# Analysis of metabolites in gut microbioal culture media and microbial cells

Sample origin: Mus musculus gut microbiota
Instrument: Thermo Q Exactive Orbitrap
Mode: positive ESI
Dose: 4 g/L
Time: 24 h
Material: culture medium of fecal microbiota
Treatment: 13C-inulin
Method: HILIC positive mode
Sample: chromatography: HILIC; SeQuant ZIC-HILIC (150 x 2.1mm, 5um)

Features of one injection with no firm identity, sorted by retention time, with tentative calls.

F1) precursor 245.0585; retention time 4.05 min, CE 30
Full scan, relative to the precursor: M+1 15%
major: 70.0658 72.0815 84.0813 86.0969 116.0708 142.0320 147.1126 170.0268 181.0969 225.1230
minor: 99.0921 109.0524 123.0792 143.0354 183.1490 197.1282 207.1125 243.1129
Tentative formulas, best first: C9H13N2O4S+ (score 0.86, explains 64%). The first would be C9H12N2O4S as [M+H]+. Under C9H13N2O4S+: assigned ions: 181.0969 C9H13N2O2+, 170.0268 C7H8NO2S+, 142.0320 C6H8NOS+, 116.0708 C5H10NO2+, 99.0921 C5H11N2+, 84.0813 C5H10N+, 72.0815 C4H10N+, 70.0658 C4H8N+. Precursor loses C2H5NO2 to 170.0268.

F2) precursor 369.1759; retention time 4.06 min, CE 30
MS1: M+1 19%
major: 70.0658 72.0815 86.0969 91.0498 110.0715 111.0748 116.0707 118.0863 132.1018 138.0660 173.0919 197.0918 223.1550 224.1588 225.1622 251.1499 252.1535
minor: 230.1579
By mass alone: 173.0919 C7H13N2O3+, 138.0660 C6H8N3O+, 118.0863 C5H12NO2+, 116.0707 C5H10NO2+, 110.0715 C5H8N3+, 86.0969 C5H12N+, 72.0815 C4H10N+, 70.0658 C4H8N+. Commonly read as 110.0715 (histidine immonium), 86.0969 (leucine or isoleucine immonium), 70.0658 (proline immonium), though other structures fit.

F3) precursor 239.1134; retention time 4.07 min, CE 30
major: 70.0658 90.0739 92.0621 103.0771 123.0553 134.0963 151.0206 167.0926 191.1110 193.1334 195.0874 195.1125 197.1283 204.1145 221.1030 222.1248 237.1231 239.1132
Tentative composition C10H15N4O3+. The call may need more than this one scan. The spectrum may be mixed.
